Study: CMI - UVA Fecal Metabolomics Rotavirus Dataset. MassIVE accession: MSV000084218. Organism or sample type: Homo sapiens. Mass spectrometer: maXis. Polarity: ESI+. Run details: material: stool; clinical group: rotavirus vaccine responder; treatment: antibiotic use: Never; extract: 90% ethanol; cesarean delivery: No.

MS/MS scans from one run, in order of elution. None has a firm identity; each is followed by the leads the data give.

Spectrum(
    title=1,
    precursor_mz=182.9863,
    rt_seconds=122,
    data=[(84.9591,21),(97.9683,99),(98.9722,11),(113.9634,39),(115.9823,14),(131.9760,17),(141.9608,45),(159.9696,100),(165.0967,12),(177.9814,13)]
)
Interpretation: Reads as inorganic or metal-containing ion. (p = 0.80)

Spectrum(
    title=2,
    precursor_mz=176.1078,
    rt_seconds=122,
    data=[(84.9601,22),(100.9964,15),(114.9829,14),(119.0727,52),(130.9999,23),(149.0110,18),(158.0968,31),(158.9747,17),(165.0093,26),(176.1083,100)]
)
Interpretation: C11H14NO+; most likely C11H13NO as [M+H]+. No structure assigned.

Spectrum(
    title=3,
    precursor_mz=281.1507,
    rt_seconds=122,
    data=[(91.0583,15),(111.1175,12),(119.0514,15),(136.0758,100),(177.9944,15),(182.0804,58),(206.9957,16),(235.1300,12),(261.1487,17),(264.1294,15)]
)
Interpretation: C14H21N2O4+; most likely C14H20N2O4 as [M+H]+. No structure assigned.

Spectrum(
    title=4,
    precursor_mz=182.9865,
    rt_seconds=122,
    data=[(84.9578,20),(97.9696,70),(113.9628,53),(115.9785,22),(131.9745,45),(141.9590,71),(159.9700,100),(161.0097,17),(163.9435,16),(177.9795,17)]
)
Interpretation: Reads as inorganic or metal-containing ion. (p = 0.80)

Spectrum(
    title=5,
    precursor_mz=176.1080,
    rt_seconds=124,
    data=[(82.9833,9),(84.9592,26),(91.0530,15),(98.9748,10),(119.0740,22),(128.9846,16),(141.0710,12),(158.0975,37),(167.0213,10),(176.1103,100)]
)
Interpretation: Mass differences fit H2O to 158.0975, H2O + NH3 to 141.0710. Fragments with one fitting formula: 158.0975 C11H12N+.

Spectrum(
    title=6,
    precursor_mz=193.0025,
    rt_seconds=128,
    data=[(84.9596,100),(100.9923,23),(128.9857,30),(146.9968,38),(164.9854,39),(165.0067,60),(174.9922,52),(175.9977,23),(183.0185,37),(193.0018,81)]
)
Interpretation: Mass differences fit H2O to 174.9922, CO to 165.0067, CH2O2 to 146.9968, CH2O2 + H2O to 128.9857.

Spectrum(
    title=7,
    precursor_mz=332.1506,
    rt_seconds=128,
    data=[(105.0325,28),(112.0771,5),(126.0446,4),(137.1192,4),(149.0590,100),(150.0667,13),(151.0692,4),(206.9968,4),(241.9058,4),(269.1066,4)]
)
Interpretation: Ion formula C18H22NO5+; adduct and structure open. A better scan would help confirm this.

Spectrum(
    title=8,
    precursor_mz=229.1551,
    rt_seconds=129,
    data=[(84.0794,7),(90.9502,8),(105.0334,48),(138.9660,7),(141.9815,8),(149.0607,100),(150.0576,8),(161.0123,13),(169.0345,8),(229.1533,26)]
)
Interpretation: Best ion formula, uncertain: C11H21N2O3+. This spectrum alone may not be enough to confirm it. Some main peaks are unassigned, so the spectrum may be mixed.

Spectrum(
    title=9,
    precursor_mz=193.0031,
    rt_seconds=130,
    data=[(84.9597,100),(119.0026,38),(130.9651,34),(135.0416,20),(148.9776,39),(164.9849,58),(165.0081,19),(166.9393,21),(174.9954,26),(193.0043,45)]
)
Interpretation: Mass differences fit CO to 165.0081, C2H2O3 to 119.0026.

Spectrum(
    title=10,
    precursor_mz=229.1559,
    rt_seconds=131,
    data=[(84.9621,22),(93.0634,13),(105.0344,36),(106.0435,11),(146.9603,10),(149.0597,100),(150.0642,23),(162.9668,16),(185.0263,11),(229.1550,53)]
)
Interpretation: No annotation.

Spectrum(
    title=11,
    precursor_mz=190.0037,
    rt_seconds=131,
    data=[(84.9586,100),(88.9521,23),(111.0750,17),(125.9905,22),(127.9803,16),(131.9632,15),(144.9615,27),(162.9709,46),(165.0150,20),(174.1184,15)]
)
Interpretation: Reads as inorganic or metal-containing ion. A better scan would help confirm this. (p = 0.73)

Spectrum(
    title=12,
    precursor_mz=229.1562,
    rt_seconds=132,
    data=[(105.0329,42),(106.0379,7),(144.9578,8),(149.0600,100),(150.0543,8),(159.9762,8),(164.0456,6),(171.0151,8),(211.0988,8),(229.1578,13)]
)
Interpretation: Unknown.

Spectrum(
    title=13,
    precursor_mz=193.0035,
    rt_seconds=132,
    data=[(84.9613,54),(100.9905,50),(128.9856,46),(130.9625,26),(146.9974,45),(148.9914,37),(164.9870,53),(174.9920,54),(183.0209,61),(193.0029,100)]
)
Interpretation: Mass differences fit H2O to 174.9920, CH2O2 to 146.9974.

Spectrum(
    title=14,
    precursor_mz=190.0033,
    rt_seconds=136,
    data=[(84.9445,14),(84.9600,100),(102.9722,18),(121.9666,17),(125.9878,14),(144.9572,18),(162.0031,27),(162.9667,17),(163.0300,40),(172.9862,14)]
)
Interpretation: Reads as inorganic or metal-containing ion. A better scan would help confirm this. (p = 0.78)

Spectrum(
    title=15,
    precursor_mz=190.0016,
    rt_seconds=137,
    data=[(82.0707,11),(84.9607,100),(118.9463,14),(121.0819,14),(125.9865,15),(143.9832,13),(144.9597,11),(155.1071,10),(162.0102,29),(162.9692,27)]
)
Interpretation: Reads as inorganic or metal-containing ion. A better scan would help confirm this. (p = 0.72)

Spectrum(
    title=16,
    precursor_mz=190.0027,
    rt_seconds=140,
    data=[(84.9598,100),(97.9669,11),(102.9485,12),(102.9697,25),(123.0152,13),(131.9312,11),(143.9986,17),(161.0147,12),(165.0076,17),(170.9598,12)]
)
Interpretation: Reads as inorganic or metal-containing ion. (p = 0.65)

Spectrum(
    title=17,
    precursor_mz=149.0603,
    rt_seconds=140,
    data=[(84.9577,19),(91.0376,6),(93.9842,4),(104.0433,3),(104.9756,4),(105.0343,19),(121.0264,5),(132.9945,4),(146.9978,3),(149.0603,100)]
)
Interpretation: C9H9O2+; most likely C9H8O2 as [M+H]+. No structure assigned.

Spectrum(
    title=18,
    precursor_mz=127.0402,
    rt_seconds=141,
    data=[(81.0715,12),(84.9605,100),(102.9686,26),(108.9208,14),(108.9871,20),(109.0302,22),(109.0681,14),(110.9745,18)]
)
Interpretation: Best ion formula, uncertain: C6H7O3+. Some main peaks are unassigned, so the spectrum may be mixed.

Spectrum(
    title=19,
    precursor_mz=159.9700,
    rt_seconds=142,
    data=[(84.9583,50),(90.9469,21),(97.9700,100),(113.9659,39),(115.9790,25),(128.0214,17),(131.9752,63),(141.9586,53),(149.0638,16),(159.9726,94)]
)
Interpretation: Reads as inorganic or metal-containing ion. (p = 0.80)

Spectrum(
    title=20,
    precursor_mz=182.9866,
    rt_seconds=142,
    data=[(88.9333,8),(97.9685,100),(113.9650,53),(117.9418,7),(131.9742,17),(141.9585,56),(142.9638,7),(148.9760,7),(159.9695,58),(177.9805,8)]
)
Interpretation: Reads as inorganic or metal-containing ion. (p = 0.80)

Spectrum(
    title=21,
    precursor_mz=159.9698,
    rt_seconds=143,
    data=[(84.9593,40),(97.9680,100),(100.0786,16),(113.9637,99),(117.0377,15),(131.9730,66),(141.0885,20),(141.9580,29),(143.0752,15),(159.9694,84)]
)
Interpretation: Reads as inorganic or metal-containing ion. (p = 0.65)

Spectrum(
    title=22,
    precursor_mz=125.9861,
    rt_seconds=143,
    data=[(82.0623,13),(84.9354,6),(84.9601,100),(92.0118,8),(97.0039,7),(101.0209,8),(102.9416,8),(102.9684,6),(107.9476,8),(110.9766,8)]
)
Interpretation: Reads as calcium adduct ion (CaC3H4NO2+). A better scan would help confirm this. (p = 0.88)

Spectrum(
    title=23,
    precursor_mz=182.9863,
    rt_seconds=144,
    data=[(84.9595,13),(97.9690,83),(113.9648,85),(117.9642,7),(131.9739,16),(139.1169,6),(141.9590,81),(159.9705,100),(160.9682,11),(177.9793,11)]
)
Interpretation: Reads as inorganic or metal-containing ion. (p = 0.80)

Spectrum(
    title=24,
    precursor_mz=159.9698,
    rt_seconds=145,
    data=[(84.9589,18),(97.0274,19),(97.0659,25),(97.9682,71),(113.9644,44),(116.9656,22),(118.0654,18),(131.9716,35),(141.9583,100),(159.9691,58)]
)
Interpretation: Reads as inorganic or metal-containing ion. (p = 0.65)

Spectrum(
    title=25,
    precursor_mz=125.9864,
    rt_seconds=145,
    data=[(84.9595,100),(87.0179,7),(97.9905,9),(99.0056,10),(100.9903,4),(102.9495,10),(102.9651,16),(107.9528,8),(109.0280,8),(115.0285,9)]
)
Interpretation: Reads as calcium adduct ion (CaC3H4NO2+). A better scan would help confirm this. (p = 0.86)

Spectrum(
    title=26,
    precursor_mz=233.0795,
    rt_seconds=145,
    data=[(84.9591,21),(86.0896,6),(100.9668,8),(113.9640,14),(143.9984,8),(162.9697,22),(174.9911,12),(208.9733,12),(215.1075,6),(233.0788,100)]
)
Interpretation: Ion formula C11H14NaO4+; adduct and structure open. Another ion of the same compound would help confirm this.

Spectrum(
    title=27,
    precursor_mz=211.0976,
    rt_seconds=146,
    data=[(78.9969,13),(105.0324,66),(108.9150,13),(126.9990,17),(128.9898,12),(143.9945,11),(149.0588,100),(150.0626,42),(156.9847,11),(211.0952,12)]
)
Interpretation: Ion formula C11H15O4+; adduct and structure open. A better scan would help confirm this.

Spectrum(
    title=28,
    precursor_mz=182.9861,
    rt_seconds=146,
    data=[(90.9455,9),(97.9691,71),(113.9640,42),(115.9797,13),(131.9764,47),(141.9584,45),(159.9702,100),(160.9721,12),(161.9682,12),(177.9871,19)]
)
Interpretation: Reads as inorganic or metal-containing ion. (p = 0.80)

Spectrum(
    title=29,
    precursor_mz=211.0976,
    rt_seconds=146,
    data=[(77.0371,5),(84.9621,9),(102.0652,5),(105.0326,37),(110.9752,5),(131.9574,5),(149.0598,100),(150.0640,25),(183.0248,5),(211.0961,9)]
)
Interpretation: [M+H]+ of C11H14O4, probably 2-(2-Hydroxyethoxy)ethyl benzoate, O=C(OCCOCCO)c1ccccc1. A better scan would help confirm this. (p = 0.77).
Candidates for C11H14O4 [M+H]+, with the chance of each: 2-(2-Hydroxyethoxy)ethyl benzoate, O=C(OCCOCCO)c1ccccc1: 0.77; other: 0.23
Peak assignments: 211.0961 C11H15O4+ precursor; 149.0598 C9H9O2+ (*CCOC(=O)c1ccccc1)

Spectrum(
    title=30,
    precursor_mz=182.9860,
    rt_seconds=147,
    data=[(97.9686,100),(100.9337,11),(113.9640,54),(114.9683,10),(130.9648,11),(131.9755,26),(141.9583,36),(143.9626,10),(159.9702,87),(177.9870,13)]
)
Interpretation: Reads as inorganic or metal-containing ion. (p = 0.80)

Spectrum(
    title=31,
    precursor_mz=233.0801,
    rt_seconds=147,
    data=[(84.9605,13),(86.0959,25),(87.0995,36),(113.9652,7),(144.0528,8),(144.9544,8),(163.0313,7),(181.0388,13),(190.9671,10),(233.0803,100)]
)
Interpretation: Fragments with one fitting formula: 86.0959 C5H12N+. Possible markers: 86.0959 (leucine or isoleucine immonium).

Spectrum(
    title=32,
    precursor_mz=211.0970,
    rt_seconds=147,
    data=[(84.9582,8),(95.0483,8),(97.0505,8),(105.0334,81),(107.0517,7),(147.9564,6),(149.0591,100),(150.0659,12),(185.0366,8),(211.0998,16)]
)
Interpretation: Ion formula C11H15O4+; adduct and structure open. A better scan would help confirm this.

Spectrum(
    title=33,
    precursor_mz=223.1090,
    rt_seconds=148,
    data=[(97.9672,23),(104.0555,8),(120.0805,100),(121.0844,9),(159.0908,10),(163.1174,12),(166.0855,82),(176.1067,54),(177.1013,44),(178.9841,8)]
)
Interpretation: Ion formula C11H15N2O3+; adduct and structure open. A better scan would help confirm this.

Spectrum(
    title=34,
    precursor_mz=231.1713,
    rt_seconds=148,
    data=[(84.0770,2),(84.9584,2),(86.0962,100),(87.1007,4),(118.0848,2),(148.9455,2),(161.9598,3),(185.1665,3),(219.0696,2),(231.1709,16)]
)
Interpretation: [M+H]+ of C11H22N2O3; probably ValylIsoleucine, CCC(C)C(NC(=O)C(N)C(C)C)C(=O)O or a near isomer. Likely class: Carboxylic acids and derivatives. A better scan would help confirm this. (p = 0.72).
Peak assignments: 231.1709 C11H23N2O3+ precursor; 86.0962 C5H12N+
